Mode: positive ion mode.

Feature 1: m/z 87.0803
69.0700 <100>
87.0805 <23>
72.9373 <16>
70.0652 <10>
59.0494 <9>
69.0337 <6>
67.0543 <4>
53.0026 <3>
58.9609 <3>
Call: Neutral losses: H2O to 69.0700. Fragments with one fitting formula: 69.0700 C5H9+, 59.0494 C3H7O+. tR 21 s.

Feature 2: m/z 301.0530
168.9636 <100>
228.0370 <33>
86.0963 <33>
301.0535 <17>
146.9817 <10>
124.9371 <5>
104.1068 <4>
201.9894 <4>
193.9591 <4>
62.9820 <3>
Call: Reads as inorganic or metal-containing ion. Estimated probability 0.80. tR 90 s.

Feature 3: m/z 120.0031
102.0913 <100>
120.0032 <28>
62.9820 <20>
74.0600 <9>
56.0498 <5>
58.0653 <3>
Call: Unknown. tR 90 s.

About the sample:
Organism or sample type: Homo sapiens
Sample metadata: material: serum; method: LC-MS/MS positive, data-dependent MS2 setting IE0
Project: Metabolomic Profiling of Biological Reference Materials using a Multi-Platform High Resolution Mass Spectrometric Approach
Tags: Metabolomics, Biofluid
Repository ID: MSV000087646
